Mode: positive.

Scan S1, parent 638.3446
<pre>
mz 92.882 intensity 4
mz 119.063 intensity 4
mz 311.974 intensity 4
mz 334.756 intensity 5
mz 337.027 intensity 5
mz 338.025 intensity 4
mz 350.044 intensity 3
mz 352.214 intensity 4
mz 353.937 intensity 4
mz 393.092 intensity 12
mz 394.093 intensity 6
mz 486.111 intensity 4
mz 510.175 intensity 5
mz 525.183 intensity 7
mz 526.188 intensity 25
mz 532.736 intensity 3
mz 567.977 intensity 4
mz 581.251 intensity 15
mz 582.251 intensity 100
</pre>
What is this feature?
Best ion formula, uncertain: C33H54NO7P2+. This ion alone may not settle the call. Some main peaks are unassigned, so the spectrum may be mixed. RT = 3205 s

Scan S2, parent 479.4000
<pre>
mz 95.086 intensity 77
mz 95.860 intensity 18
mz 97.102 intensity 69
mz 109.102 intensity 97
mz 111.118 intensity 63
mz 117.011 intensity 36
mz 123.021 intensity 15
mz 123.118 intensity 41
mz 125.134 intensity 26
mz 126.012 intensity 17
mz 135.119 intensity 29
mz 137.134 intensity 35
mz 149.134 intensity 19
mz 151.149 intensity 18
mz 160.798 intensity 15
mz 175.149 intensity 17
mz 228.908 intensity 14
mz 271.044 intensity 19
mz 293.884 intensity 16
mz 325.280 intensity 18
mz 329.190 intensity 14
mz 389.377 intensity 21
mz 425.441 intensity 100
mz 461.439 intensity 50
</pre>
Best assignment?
By mass alone: 135.119 C10H15+, 125.134 C9H17+, 123.118 C9H15+, 111.118 C8H15+, 97.102 C7H13+. RT = 3210 s

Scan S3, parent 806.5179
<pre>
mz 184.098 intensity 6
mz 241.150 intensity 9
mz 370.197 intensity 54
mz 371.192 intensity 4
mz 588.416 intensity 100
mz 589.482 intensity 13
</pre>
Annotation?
Likely formula C48H69N3O6 ([M+Na]+, ion C48H69N3NaO6+). Likely class: Benzene and substituted derivatives. A better scan would help confirm this. Estimated probability 0.75. RT = 3234 s.
Possible structures for C48H69N3O6 [M+Na]+ (probability): Irganox 3114, CC(C)(C)c1cc(Cn2c(=O)n(Cc3cc(C(C)(C)C)c(O)c(C(C)(C)C)c3)c(=O)n(Cc3cc(C(C)(C)C)c(O)c(C(C)(C)C)c3)c2=O)cc(C(C)(C)C)c1O: 0.30 | none of these: 0.70

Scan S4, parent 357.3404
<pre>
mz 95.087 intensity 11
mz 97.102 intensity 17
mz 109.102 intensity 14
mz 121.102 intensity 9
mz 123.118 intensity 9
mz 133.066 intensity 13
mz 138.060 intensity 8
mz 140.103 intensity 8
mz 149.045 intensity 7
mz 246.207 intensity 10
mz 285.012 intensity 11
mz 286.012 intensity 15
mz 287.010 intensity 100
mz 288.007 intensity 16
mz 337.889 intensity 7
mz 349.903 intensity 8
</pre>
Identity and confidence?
Best ion formula, uncertain: C22H45O3+. A better scan would help confirm this. RT = 3235 s

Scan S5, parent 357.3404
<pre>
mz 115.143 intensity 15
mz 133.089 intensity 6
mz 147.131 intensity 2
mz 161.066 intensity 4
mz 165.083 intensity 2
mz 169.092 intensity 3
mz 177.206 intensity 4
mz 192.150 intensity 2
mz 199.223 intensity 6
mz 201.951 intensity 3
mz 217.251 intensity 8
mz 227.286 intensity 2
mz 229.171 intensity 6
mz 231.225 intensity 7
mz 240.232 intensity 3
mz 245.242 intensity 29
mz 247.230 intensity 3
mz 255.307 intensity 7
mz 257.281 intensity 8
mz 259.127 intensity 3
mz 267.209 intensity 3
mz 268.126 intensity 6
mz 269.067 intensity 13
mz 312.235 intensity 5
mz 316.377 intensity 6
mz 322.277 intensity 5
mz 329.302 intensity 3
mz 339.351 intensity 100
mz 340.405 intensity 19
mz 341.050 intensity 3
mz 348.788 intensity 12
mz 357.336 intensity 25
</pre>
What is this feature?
Best ion formula, uncertain: C22H45O3+. A better scan would help confirm this. Some main peaks are unassigned, so the spectrum may be mixed. RT = 3236 s

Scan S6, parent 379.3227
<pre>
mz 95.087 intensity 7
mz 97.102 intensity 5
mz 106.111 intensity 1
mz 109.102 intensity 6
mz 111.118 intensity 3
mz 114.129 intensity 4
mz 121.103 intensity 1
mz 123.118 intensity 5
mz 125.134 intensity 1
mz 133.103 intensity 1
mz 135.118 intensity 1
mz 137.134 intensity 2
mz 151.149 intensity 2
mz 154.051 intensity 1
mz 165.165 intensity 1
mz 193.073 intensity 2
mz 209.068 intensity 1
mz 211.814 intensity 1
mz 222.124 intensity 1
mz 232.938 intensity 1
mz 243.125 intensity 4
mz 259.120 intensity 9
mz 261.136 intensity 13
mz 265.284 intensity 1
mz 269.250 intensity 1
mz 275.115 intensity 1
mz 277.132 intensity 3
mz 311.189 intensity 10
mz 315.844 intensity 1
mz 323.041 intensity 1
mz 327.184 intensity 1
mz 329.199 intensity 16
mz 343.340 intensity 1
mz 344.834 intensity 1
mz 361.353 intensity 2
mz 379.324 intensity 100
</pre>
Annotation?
Best ion formula, uncertain: C22H44NaO3+. This ion alone may not settle the call. RT = 3241 s

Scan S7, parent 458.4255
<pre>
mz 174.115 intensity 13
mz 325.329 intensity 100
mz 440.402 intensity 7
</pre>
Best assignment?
Composition C27H56NO4+; not identified further. A better scan would help confirm this. RT = 3245 s

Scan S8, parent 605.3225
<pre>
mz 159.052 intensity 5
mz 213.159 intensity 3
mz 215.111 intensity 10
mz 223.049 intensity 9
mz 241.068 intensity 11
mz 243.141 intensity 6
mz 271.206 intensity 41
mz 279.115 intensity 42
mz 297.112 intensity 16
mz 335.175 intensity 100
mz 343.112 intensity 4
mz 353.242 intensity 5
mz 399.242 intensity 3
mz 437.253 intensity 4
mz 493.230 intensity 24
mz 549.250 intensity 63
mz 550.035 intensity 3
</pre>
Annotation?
[M+H]+ of C33H50O6P2, probably Bis (2,4-di-tert-butylphenyl) pentaerythritol diphosphite, CC(C)(C)c1ccc(OP2OCC3(CO2)COP(Oc2ccc(C(C)(C)C)cc2C(C)(C)C)OC3)c(C(C)(C)C)c1. Likely class: Benzene and substituted derivatives. A better scan would help confirm this. Estimated probability 0.73. RT = 3248 s.
Peak formulas, by exact mass: m/z 493.230 C26H39O5P2+ | m/z 271.206 C19H27O+ | m/z 243.141 C16H19O2+ | m/z 215.111 C14H15O2+
Possible structures for C33H50O6P2 [M+H]+ (probability): Bis (2,4-di-tert-butylphenyl) pentaerythritol diphosphite, CC(C)(C)c1ccc(OP2OCC3(CO2)COP(Oc2ccc(C(C)(C)C)cc2C(C)(C)C)OC3)c(C(C)(C)C)c1: 0.73 | none of these: 0.27

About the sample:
Sample origin: Mus musculus
MS platform: LTQ Orbitrap Velos
Preparation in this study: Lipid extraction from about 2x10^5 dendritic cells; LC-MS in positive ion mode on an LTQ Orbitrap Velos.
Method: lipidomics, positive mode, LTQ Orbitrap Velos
Treatment: mock inoculum
Time: 8 h
Material: dendritic cells
Study: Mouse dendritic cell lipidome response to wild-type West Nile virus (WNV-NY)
